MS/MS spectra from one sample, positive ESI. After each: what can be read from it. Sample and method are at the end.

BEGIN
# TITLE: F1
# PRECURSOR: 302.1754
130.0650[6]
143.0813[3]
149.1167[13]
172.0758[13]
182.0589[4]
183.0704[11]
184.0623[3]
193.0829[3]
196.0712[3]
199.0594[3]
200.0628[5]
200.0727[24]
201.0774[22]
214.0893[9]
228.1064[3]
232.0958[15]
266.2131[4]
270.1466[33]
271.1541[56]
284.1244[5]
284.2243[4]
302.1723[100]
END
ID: By mass alone: 149.1167 C7H17O3+, 130.0650 C9H8N+. Retention time: 575 s.

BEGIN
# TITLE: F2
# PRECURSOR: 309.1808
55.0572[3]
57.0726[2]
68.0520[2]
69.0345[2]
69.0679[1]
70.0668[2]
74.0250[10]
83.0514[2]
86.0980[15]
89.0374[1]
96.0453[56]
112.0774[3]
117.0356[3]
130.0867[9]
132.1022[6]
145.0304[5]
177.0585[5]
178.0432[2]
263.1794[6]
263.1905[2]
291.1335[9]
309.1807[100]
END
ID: By mass alone: 96.0453 C5H6NO+. Ranked ion formulas (unconfirmed): C16H25N2O4+ (score 0.08, explains 39%). Retention time: 575 s.

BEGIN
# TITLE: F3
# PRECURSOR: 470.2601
56.0552[5]
69.0678[6]
84.0476[53]
86.0984[64]
129.0660[31] C5H9N2O2+
167.0812[13] C8H11N2O2+
194.0745[10]
195.0799[28] C14H11O+
199.0496[7]
212.1013[29]
212.1229[5]
226.0998[21] C15H14O2+•
231.1707[64] C11H23N2O3+
240.0930[100] C5H14N5O6+
269.1246[6] C11H17N4O4+
308.1591[24]
325.1872[72] C15H25N4O4+
353.1765[63] C20H23N3O3+•
424.2487[11]
452.1539[4]
452.1959[4]
452.2289[22] C21H32N4O7+•
END
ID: Best ion formula, uncertain: C21H36N5O7+. Estimated probability 0.80. Retention time: 575 s.

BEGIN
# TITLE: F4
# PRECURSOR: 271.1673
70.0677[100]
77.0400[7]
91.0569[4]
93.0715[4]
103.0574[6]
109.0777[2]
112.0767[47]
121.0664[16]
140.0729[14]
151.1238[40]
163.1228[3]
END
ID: By mass alone: 151.1238 C9H15N2+, 112.0767 C6H10NO+. Retention time: 576 s.

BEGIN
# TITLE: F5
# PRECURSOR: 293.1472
70.0643[3]
79.0535[3]
91.0556[15] C7H7+
115.0550[9] C9H7+
132.0866[3]
133.0450[4]
149.0234[3]
161.1066[4]
162.0514[10]
164.0667[4]
165.9921[4]
177.0489[4]
179.0724[11]
180.0635[100] C7H11NNaO3+
184.0645[10]
187.0718[4]
201.0426[7]
201.0966[5]
202.0969[4]
222.1141[6] C12H16NO3+ loss of CH6NNaO
247.1436[9] C12H20N2NaO2+ loss of CH2O2
293.1454[83] precursor
END
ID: Best ion formula, uncertain: C13H22N2NaO4+. Estimated probability 0.59. Retention time: 576 s.

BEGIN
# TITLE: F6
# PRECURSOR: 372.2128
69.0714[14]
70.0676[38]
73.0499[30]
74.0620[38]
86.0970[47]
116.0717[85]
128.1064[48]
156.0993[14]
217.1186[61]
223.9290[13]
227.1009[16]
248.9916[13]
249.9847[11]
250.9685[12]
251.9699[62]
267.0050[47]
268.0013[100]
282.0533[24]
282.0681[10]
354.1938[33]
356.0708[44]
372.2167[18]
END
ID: Likely formula C17H29N3O6 ([M+H]+, ion C17H30N3O6+). Some main peaks are unassigned, so the spectrum may be mixed. Retention time: 576 s.

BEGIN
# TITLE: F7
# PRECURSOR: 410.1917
60.0455[3]
84.0817[26] C5H10N+
120.0791[13]
120.0892[5]
130.0867[100] C6H12NO2+
136.0365[3]
136.0850[4]
166.0883[16]
172.0837[3]
172.0952[3]
199.0973[5] C10H15O4+
207.0925[3]
207.1200[10]
217.1196[32] C9H17N2O4+
227.1052[11] C13H13N3O+•
235.0973[5] C13H15O4+
245.1114[26]
253.1216[28] C17H17O2+
295.1771[3]
375.1171[3]
392.1650[7]
392.1965[6]
END
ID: Likely formula C19H27N3O7 ([M+H]+, ion C19H28N3O7+). Estimated probability 0.81. Retention time: 576 s.

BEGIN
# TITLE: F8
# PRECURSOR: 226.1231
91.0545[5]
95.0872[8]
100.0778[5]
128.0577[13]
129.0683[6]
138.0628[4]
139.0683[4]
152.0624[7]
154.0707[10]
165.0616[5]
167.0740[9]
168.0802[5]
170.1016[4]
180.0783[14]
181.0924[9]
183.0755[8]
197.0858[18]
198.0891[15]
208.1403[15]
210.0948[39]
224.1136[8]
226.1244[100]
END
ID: Likely formula C15H15NO ([M+H]+, ion C15H16NO+). Some main peaks are unassigned, so the spectrum may be mixed. Retention time: 577 s.

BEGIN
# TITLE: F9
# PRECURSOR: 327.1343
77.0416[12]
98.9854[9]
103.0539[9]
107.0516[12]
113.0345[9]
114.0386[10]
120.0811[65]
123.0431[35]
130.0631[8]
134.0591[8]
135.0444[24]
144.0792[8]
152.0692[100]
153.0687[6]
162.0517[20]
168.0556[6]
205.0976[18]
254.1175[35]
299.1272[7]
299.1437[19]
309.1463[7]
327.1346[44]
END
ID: By mass alone: 120.0811 C8H10N+, 113.0345 C4H5N2O2+, 103.0539 C8H7+. Retention time: 577 s.

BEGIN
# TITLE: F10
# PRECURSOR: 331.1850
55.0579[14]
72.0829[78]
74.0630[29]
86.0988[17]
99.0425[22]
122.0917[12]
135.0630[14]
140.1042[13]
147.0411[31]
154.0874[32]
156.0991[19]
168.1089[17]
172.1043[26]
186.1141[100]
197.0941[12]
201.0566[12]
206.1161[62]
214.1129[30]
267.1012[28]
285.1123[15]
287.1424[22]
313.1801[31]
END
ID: Not annotated. Retention time: 577 s.

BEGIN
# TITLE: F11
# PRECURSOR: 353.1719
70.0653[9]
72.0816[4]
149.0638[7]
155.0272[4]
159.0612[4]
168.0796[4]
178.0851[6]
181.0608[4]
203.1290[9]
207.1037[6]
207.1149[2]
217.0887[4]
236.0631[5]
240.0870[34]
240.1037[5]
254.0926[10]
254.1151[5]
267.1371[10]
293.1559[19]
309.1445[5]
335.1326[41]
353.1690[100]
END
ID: By mass alone: 72.0816 C4H10N+, 70.0653 C4H8N+. Retention time: 577 s.

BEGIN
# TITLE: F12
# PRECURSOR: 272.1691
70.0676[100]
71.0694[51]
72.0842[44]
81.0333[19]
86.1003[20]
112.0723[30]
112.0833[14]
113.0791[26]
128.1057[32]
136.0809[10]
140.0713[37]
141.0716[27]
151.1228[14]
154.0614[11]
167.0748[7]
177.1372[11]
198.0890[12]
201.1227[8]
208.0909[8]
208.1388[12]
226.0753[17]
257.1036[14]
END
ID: No confident match or formula. Retention time: 578 s.

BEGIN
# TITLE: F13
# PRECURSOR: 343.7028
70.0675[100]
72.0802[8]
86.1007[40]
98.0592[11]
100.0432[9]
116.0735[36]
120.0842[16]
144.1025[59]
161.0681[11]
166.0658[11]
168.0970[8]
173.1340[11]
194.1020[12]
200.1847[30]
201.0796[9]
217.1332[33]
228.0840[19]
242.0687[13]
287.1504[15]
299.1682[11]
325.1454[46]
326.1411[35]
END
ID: By mass alone: 72.0802 C4H10N+. Retention time: 578 s.

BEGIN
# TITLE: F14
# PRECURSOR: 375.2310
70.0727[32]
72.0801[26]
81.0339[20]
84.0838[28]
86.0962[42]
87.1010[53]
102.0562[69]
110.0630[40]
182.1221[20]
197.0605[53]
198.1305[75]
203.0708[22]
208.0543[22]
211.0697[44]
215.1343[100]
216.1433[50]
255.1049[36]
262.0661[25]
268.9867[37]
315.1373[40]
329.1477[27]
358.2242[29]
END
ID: By mass alone: 102.0562 C4H8NO2+, 86.0962 C5H12N+, 72.0801 C4H10N+. Retention time: 578 s.

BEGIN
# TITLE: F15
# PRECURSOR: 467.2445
86.0971[9] C5H12N+
110.0630[7]
120.0814[4] C8H10N+
144.0987[4]
146.0587[4] C7H9NNaO+
180.1041[2]
194.0715[7] C12H8N3+
197.0971[7] C14H13O+
199.0764[5] C13H11O2+
209.0887[2]
239.0747[3] C7H12N4NaO4+
253.1397[5] C9H21N2O6+
255.0643[8]
255.1003[24]
273.0444[6] C6H10N4NaO7+
281.0733[6] C10H14N2NaO6+
368.1783[29] C15H27N3NaO6+ loss of C5H9NO
406.2057[7] C19H31N2NaO6+•
449.1549[11]
449.1908[4]
449.2377[21] C20H34N4NaO6+ loss of H2O
467.2506[100] precursor
END
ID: Likely formula C20H36N4O7 ([M+Na]+, ion C20H36N4NaO7+). Class: Polypeptides. Another ion of the same compound would help confirm this. Estimated probability 0.89. Retention time: 579 s.

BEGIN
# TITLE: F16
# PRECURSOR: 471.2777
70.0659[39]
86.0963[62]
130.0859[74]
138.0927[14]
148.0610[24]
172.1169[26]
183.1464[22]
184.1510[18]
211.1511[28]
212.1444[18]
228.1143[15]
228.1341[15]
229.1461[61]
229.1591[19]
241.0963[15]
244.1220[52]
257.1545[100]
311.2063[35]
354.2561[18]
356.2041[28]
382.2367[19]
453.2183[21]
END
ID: By mass alone: 138.0927 C8H12NO+, 86.0963 C5H12N+, 70.0659 C4H8N+. Retention time: 579 s.

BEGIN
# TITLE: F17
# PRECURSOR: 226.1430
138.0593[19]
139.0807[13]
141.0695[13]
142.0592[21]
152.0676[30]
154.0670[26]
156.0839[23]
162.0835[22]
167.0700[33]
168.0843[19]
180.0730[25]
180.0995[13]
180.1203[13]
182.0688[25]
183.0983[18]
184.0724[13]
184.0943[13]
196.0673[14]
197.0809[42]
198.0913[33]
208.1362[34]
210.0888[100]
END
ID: Best ion formula, uncertain: C12H20NO3+. Some main peaks are unassigned, so the spectrum may be mixed. Retention time: 579 s.

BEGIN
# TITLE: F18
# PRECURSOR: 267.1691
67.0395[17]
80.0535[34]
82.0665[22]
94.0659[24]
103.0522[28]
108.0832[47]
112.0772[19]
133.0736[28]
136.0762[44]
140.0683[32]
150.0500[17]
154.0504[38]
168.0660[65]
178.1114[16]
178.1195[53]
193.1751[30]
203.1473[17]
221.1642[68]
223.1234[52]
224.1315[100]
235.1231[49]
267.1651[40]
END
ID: Best ion formula, uncertain: C14H23N2O3+. Another ion of the same compound would help confirm this. Retention time: 579 s.

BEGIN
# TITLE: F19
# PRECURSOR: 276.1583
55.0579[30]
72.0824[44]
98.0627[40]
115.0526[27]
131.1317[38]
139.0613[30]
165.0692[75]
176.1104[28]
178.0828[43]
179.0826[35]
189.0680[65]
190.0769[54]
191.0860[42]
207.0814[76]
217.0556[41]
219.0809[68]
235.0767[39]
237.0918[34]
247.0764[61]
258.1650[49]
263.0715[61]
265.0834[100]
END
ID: No annotation. Retention time: 579 s.

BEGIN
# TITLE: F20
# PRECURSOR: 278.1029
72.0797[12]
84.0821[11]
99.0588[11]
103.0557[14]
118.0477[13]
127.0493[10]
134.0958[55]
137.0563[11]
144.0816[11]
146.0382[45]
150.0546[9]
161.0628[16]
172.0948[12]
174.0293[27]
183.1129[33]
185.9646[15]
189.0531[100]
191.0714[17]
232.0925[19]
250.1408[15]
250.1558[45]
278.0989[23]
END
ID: By mass alone: 144.0816 C10H10N+, 84.0821 C5H10N+. Retention time: 580 s.

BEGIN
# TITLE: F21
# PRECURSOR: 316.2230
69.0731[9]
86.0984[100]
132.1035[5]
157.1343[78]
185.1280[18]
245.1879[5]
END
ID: The ion is C15H30N3O4+. A better scan would help confirm this. Some main peaks are unassigned, so the spectrum may be mixed. Retention time: 581 s.

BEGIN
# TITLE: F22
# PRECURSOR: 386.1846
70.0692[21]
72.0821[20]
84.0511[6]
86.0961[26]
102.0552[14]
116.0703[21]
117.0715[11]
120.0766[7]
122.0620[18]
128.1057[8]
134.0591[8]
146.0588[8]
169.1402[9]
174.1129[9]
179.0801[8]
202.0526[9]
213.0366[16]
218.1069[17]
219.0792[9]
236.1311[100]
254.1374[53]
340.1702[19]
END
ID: By mass alone: 116.0703 C5H10NO2+, 102.0552 C4H8NO2+, 86.0961 C5H12N+, 72.0821 C4H10N+. Retention time: 581 s.

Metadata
Source given for the study: vinegar
Mass spectrometer: Agilent 5977B,  TripleTOF5600
Material: commercial vinegar
Study: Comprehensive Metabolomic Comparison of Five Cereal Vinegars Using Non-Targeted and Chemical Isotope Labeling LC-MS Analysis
